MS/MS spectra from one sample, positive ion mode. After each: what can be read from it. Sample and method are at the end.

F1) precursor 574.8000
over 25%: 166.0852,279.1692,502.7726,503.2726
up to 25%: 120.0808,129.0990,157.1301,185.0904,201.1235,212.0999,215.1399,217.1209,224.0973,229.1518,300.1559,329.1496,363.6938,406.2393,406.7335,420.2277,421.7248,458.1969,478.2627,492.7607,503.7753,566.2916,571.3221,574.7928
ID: Fragments with one fitting formula: 120.0808 C8H10N+. Formula: undetermined. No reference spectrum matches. tR 226 s.

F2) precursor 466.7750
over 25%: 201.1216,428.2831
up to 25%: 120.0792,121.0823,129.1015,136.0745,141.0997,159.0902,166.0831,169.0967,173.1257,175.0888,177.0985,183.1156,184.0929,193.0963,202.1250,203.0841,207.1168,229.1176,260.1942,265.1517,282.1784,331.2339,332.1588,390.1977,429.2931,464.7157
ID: Fragments with one fitting formula: 159.0902 C10H11N2+, 120.0792 C8H10N+. Formula: undetermined. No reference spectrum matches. tR 226 s.

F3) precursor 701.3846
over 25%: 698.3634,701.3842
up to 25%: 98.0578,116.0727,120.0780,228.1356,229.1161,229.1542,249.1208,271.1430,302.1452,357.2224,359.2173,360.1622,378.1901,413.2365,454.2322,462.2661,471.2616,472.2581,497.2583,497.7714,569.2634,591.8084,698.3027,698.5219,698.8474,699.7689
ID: Formula candidates: C38H52F3N4O5+ (77% of fragment height). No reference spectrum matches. tR 227 s.

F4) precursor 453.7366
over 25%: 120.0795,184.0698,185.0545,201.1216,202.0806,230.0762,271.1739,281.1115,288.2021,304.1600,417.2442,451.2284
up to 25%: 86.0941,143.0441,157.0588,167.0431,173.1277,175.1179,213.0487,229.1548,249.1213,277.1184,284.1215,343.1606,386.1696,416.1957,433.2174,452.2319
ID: Fragments with one fitting formula: 157.0588 C6H9N2O3+, 120.0795 C8H10N+. Formula: undetermined. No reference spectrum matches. tR 227 s.

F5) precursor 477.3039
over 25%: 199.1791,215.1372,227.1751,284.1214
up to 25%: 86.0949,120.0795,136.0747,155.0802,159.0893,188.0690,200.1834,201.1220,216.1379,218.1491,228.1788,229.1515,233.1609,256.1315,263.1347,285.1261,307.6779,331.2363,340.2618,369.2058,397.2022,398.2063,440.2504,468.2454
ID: Fragments with one fitting formula: 120.0795 C8H10N+, 86.0949 C5H12N+. Formula: undetermined. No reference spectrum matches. tR 227 s.

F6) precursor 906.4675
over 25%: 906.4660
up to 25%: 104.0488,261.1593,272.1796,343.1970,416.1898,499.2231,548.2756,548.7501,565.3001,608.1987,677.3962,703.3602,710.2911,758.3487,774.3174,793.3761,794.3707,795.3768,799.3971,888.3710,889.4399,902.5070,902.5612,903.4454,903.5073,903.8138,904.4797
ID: Mass differences fit NH3 to 889.4399. Fragments with one fitting formula: 104.0488 C7H6N+. Formula: undetermined. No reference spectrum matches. tR 228 s.

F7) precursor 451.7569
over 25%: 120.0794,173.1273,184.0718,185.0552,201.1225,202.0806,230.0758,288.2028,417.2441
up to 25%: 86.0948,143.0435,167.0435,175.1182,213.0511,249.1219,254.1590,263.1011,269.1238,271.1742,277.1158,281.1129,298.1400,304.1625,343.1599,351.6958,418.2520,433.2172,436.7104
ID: Fragments with one fitting formula: 143.0435 C5H7N2O3+, 120.0794 C8H10N+, 86.0948 C5H12N+. Formula: undetermined. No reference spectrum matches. tR 228 s.

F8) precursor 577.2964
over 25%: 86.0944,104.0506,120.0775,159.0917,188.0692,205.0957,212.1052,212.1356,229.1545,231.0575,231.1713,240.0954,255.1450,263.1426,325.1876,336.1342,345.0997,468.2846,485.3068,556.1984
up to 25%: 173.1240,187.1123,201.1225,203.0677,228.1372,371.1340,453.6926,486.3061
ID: Tentative composition C27H41N6O8+. This ion alone may not settle the call. tR 229 s.
Fragment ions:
- 188.0692 C11H10NO2+
- 201.1225 C9H17N2O3+
- 203.0677 C12H11O3+
- 205.0957 C11H13N2O2+
- 212.1052 C14H14NO+
- 212.1356 C8H16N6O+•
- 228.1372 C15H18NO+
- 229.1545 C14H19N3+•
- 231.0575 C6H9N5O5+•
- 240.0954 C10H14N3O4+
- 325.1876 C20H25N2O2+
- 345.0997 C12H17N4O8+
- 486.3061 C26H40N5O4+ (loss of CHNO4)

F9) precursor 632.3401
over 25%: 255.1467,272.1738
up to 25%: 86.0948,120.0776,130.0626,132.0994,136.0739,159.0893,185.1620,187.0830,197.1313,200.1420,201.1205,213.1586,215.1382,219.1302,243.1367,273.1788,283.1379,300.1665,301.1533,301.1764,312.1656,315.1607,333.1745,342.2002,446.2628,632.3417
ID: Tentative composition C30H46N7O8+. tR 230 s.
Fragment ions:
- 86.0948 C5H12N+
- 136.0739 C8H10NO+
- 159.0893 C10H11N2+
- 197.1313 C15H17+
- 200.1420 C14H18N+
- 213.1586 C11H21N2O2+
- 215.1382 C10H19N2O3+
- 243.1367 C16H19O2+
- 255.1467 C16H19N2O+
- 272.1738 C16H22N3O+
- 301.1533 C17H21N2O3+
- 315.1607 C8H23N6O7+
- 333.1745 C13H25N4O6+
- 632.3417 precursor

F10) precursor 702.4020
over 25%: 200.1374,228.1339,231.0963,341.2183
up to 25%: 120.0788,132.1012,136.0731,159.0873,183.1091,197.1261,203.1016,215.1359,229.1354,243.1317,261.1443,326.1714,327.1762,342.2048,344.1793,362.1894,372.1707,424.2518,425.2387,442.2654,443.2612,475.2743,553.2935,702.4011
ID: C31H56N7O11+; most likely C31H55N7O11 as [M+H]+. No structure assigned. tR 234 s.
Fragment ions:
- 120.0788 C8H10N+
- 132.1012 C6H14NO2+
- 136.0731 C6H8N4+•
- 159.0873 C5H11N4O2+
- 197.1261 C10H17N2O2+
- 200.1374 C9H18N3O2+
- 261.1443 C12H17N6O+
- 425.2387 C20H33N4O6+
- 442.2654 C20H36N5O6+
- 443.2612 C23H39O8+
- 702.4011 precursor

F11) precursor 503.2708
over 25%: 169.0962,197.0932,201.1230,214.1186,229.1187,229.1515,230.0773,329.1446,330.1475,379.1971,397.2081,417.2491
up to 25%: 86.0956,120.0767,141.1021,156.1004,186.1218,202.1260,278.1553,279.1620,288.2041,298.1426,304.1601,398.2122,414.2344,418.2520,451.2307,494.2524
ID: Fragments with one fitting formula: 141.1021 C7H13N2O+, 86.0956 C5H12N+. Formula: undetermined. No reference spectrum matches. tR 235 s.

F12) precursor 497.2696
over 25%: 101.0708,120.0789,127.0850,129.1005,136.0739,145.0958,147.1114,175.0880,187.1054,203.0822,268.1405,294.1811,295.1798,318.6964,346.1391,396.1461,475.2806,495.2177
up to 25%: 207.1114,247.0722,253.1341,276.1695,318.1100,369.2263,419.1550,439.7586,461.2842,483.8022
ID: Fragments with one fitting formula: 147.1114 C6H15N2O2+, 145.0958 C6H13N2O2+, 101.0708 C4H9N2O+. Formula: undetermined. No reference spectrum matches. tR 235 s.

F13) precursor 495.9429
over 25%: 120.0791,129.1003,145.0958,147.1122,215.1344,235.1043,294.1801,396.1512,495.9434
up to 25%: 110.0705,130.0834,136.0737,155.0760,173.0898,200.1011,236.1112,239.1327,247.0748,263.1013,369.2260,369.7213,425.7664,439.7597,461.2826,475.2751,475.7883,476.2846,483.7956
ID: Fragments with one fitting formula: 145.0958 C6H13N2O2+, 120.0791 C8H10N+. Formula: undetermined. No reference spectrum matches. tR 236 s.

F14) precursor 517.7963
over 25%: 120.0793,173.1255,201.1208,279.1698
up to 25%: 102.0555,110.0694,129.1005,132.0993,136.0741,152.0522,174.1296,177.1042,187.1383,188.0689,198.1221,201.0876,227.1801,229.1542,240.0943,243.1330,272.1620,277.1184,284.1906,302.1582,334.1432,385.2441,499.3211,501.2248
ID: Fragments with one fitting formula: 120.0793 C8H10N+. Formula: undetermined. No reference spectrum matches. tR 236 s.

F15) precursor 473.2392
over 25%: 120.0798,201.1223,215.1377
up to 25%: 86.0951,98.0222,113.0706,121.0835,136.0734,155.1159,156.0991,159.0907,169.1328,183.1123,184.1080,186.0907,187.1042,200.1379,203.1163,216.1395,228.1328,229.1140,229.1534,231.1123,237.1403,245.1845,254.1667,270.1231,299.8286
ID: C24H33N4O6+; most likely C24H32N4O6 as [M+H]+. No structure assigned. tR 237 s.
Fragment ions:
- 86.0951 C5H12N+
- 120.0798 C8H10N+
- 155.1159 C8H15N2O+
- 159.0907 C10H11N2+
- 169.1328 C9H17N2O+
- 183.1123 C9H15N2O2+
- 186.0907 C12H12NO+
- 200.1379 C9H18N3O2+
- 201.1223 C9H17N2O3+
- 203.1163 C12H15N2O+
- 215.1377 C10H19N2O3+
- 228.1328 C10H18N3O3+
- 229.1140 C5H17N4O6+
- 229.1534 C11H21N2O3+
- 231.1123 C13H15N2O2+
- 245.1845 C12H25N2O3+
Candidates, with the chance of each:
- CC(C)C(NC(=O)C1CCCN1C(=O)C(Cc1ccccc1)NC(=O)C1CCC(=O)N1)C(=O)O as [M+H]+ (in silico) 17%
- CC(C)C(NC(=O)C1CCCN1C(=O)C(Cc1ccccc1)NC(=O)C(N)CCC(=O)O)C(=O)O as [M+H-H2O]+ (in silico) 3%
- other 80%

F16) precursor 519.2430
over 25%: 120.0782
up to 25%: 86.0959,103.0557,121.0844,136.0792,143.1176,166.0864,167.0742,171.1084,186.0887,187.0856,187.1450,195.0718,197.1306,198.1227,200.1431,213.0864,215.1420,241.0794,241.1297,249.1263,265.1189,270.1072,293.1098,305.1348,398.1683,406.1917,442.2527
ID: Tentative composition C25H35N4O8+. This scan alone may not settle the call. tR 240 s.
Fragment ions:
- 86.0959 C5H12N+
- 143.1176 C7H15N2O+
- 187.0856 C11H11N2O+
- 195.0718 C4H11N4O5+
- 197.1306 C15H17+
- 198.1227 C9H16N3O2+
- 200.1431 C14H18N+
- 213.0864 C9H13N2O4+
- 215.1420 C15H19O+
- 241.0794 C10H13N2O5+
- 249.1263 C18H17O+
- 270.1072 C11H16N3O5+
- 293.1098 C14H17N2O5+
- 305.1348 C17H21O5+
- 398.1683 C21H24N3O5+
- 406.1917 C20H28N3O6+
Candidates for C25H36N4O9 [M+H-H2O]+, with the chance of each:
- CCC(C)C(NC(=O)C(CCC(=O)O)NC(=O)C(CCC(=O)O)NC(=O)C(N)Cc1ccccc1)C(=O)O 11%
- other 89%

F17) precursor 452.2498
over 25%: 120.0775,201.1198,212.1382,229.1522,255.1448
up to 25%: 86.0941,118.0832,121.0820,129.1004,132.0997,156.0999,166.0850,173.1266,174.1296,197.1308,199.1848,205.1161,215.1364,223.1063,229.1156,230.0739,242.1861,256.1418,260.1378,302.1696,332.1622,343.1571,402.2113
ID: Tentative composition C20H38NO10+. This spectrum alone may not be enough to confirm it. tR 241 s.

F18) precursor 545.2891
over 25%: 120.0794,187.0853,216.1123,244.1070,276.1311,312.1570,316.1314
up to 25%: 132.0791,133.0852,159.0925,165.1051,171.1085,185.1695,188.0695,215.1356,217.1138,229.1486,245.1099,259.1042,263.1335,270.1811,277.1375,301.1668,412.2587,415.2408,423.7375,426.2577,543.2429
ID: Fragments with one fitting formula: 133.0852 C6H13O3+, 132.0791 C9H10N+, 120.0794 C8H10N+. Formula: undetermined. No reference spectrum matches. tR 241 s.

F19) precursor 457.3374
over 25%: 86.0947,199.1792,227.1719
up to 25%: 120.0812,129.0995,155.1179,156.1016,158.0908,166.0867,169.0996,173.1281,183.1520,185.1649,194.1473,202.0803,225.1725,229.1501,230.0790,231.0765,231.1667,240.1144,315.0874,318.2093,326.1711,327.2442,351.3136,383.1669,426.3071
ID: Tentative composition C23H45N4O5+. This scan alone may not settle the call. tR 241 s.
Fragment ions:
- 86.0947 C5H12N+
- 156.1016 C8H14NO2+
- 158.0908 C6H12N3O2+
- 169.0996 C13H13+
- 173.1281 C8H17N2O2+
- 194.1473 C7H20N3O3+
- 199.1792 C11H23N2O+
- 202.0803 C7H12N3O4+
- 230.0790 C13H12NO3+

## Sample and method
Organism: Homo sapiens
MS platform: maXis
This injection: clinical group: cystic fibrosis; method: Bruker maXis Impact II, C18 reversed-phase LC-MS/MS; material: sputum; extract: ethyl acetate and methanol
Data set: Longitudinal CF Sputum Samples
Repository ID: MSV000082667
